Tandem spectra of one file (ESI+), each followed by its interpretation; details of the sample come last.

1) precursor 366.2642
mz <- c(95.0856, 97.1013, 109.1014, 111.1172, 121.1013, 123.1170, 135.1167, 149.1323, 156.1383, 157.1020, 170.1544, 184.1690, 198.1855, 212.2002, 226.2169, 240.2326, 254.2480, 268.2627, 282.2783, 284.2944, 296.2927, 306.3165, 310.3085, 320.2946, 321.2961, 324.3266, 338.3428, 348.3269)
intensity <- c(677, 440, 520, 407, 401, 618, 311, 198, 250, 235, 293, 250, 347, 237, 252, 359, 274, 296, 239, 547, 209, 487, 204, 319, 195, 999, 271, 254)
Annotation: Small ions: 157.1020 C12H13+, 149.1323 C11H17+, 135.1167 C10H15+, 123.1170 C9H15+, 121.1013 C9H13+, 111.1172 C8H15+, 109.1014 C8H13+, 97.1013 C7H13+, 95.0856 C7H11+. No confident formula. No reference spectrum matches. Retention time: 33.1 min.

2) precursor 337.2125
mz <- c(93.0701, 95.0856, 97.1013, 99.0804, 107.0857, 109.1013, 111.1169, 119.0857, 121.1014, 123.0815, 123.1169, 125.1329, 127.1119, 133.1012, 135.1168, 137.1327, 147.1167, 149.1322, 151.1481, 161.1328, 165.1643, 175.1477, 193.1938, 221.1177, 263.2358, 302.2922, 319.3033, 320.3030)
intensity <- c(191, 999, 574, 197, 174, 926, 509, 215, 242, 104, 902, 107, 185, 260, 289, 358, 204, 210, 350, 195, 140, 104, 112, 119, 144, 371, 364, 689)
annotation <- c("C7H9+", "C7H11+", "C7H13+", "C6H11O+", "C8H11+", "C8H13+", "C8H15+", "C9H11+", "C9H13+", "C8H11O+", "C9H15+", "C9H17+", "C8H15O+", "C10H13+", "C10H15+", "C10H17+", "C11H15+", "C11H17+", "C11H19+", "C12H17+", "C12H21+", "C13H19+", "C14H25+", "C13H17O3+", NA, NA, NA, NA)
Annotation: Best ion formula, uncertain: C18H29N2O4+. The call may need more than this one scan. Retention time: 33.1 min.

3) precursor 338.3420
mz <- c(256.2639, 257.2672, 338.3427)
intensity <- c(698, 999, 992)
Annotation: Best ion formula, uncertain: C22H44NO+. Retention time: 33.1 min.

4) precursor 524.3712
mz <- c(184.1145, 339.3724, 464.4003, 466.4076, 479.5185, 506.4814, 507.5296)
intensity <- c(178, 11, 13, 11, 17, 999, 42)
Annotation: Composition C26H55NO7P+; not identified further. A better scan would help confirm this. Some main peaks are unassigned, so the spectrum may be mixed. Retention time: 33.2 min.

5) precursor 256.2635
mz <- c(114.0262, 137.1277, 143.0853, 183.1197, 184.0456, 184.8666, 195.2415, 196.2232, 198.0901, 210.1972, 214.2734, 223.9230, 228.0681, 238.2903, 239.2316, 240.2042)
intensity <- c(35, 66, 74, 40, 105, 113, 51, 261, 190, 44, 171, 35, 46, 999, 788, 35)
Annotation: Best ion formula, uncertain: C16H34NO+. A better scan would help confirm this. Retention time: 33.3 min.

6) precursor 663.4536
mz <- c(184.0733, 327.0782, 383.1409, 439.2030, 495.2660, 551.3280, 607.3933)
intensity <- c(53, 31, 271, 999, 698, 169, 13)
annotation <- c(NA, NA, "C22H24O4P+", "C26H32O4P+", "C30H40O4P+", "C34H48O4P+", NA)
Annotation: [M+H]+ of C42H63O4P; probably Tris(2,4-di-tert-butylphenyl)phosphate, CC(C)(C)c1ccc(OP(=O)(Oc2ccc(C(C)(C)C)cc2C(C)(C)C)Oc2ccc(C(C)(C)C)cc2C(C)(C)C)c(C(C)(C)C)c1 or a near isomer. Likely class: Organic phosphoric acids and derivatives. Retention time: 33.3 min.
Possible structures for C42H63O4P [M+H]+ (probability): Tris(2,4-di-tert-butylphenyl)phosphate, CC(C)(C)c1ccc(OP(=O)(Oc2ccc(C(C)(C)C)cc2C(C)(C)C)Oc2ccc(C(C)(C)C)cc2C(C)(C)C)c(C(C)(C)C)c1, p=0.43; tris(3,5-ditert-butylphenyl) phosphate, CC(C)(C)c1cc(OP(=O)(Oc2cc(C(C)(C)C)cc(C(C)(C)C)c2)Oc2cc(C(C)(C)C)cc(C(C)(C)C)c2)cc(C(C)(C)C)c1, p=0.03; something else, p=0.54

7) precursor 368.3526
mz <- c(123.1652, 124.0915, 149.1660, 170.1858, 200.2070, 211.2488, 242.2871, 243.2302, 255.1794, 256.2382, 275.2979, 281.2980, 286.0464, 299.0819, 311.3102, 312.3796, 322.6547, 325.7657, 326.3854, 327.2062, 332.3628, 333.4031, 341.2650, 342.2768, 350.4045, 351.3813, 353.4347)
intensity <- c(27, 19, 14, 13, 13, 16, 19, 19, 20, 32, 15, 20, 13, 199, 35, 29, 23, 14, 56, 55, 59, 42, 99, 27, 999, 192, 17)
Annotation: Best ion formula, uncertain: C23H46NO2+. Some main peaks are unassigned, so the spectrum may be mixed. Retention time: 33.4 min.

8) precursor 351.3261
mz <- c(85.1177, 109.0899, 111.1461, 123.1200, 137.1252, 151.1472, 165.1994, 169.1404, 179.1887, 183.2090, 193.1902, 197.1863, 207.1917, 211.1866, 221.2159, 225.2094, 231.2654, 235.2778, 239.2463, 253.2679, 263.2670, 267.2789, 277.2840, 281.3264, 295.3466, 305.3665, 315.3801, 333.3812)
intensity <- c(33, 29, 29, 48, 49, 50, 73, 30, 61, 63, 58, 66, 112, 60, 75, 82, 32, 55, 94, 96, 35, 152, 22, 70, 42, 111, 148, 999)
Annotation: Composition C23H43O2+; not identified further. A better scan would help confirm this. Some main peaks are unassigned, so the spectrum may be mixed. Retention time: 33.4 min.

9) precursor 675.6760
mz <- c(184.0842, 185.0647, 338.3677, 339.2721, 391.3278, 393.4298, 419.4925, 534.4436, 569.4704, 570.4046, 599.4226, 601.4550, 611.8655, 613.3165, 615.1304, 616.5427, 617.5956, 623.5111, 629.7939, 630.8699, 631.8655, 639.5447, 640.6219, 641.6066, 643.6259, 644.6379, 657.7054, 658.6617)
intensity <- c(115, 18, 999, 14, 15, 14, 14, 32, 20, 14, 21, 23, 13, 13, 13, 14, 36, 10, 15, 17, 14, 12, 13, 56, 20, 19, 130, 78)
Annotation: Formula candidates: C44H87N2O2+ (score 0.14, explains 34%). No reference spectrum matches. Retention time: 33.5 min.

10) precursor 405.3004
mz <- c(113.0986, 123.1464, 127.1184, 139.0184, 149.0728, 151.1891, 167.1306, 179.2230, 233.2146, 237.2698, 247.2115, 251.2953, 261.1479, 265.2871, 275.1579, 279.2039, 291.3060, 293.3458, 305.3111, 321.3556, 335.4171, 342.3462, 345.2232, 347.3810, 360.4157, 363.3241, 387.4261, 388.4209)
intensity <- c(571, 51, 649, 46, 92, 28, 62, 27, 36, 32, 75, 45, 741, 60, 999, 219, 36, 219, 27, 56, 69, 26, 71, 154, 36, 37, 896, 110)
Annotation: Best ion formula, uncertain: C25H41O4+. Some main peaks are unassigned, so the spectrum may be mixed. Retention time: 33.7 min.

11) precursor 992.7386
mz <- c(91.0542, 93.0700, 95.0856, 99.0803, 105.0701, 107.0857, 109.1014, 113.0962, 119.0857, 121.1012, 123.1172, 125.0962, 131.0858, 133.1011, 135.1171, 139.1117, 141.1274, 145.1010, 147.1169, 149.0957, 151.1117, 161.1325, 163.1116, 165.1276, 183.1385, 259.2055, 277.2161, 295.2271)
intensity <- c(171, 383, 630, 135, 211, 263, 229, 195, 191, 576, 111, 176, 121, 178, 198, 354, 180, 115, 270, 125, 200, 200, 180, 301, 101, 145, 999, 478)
annotation <- c("C7H7+", "C7H9+", "C7H11+", "C6H11O+", "C8H9+", "C8H11+", "C8H13+", "C7H13O+", "C9H11+", "C9H13+", "C9H15+", "C8H13O+", "C10H11+", "C10H13+", "C10H15+", "C9H15O+", "C9H17O+", "C11H13+", "C11H15+", "C10H13O+", "C10H15O+", "C12H17+", "C11H15O+", "C11H17O+", "C11H19O2+", "C18H27O+", "C18H29O2+", "C18H31O3+")
Annotation: Best ion formula, uncertain: C57H102NO12+. Retention time: 34.1 min.

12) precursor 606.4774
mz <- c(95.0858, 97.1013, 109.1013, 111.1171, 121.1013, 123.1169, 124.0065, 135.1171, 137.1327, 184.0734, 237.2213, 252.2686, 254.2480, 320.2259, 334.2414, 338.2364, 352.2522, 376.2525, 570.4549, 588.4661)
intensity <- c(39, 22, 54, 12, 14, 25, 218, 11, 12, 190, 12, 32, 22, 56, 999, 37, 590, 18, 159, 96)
annotation <- c(NA, NA, "C8H13+", NA, NA, NA, "C2H6NO3S+", NA, NA, NA, NA, NA, NA, "C16H34NO3S+", "C17H36NO3S+", NA, "C17H38NO4S+", NA, "C33H64NO4S+ (loss of 2 H2O)", "C33H66NO5S+ (loss of H2O)")
Annotation: Ion C33H68NO6S+, likely [M+H]+ of C33H67NO6S; structure open. Likely class: Fatty Acyls. Retention time: 34.1 min.
Possible structures for C33H67NO6S [M+H]+ (probability): CC(C)CCCCCCCCCCCC(O)C(=O)NC(CS(=O)(=O)O)C(O)CCCCCCCCCCCC(C)C (in silico), p=0.07; CCCCCCCCCCCCCCC(O)C(=O)NC(CS(=O)(=O)O)C(O)CCCCCCCCCCCCCC, p=0.04; something else, p=0.89

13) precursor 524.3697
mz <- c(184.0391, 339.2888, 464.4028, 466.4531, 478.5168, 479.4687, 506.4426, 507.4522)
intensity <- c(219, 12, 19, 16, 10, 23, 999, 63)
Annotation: Composition C26H55NO7P+; not identified further. A better scan would help confirm this. Some main peaks are unassigned, so the spectrum may be mixed. Retention time: 34.3 min.

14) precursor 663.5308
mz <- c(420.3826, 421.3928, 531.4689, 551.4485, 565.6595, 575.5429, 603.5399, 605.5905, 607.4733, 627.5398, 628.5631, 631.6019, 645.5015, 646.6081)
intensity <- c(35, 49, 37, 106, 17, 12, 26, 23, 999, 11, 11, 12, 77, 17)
annotation <- c(NA, NA, NA, NA, NA, NA, NA, NA, "C38H64NaO4+ (loss of C4H8)", NA, NA, NA, NA, NA)
Annotation: Best ion formula, uncertain: C42H72NaO4+. Retention time: 34.4 min.

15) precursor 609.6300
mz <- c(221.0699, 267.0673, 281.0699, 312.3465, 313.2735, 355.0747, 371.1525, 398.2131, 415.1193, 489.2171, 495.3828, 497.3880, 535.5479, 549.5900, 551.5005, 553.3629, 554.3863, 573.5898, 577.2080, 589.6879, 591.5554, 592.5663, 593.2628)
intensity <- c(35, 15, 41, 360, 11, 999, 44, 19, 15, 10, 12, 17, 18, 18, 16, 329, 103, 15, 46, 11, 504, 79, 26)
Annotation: Reads as siloxane background ion. A better scan would help confirm this. Retention time: 34.5 min.

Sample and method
Species: Mus musculus; MERS coronavirus
MS platform: LTQ Orbitrap Velos
Treatment: icMERS-CoV MA1 infection, 5x10^4 pfu
Time: day 2
Method: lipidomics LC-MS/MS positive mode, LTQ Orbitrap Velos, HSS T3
Material: lung
Strain: C57BL/6J-hDPP4
Dose: 5x10^4 pfu
Dataset: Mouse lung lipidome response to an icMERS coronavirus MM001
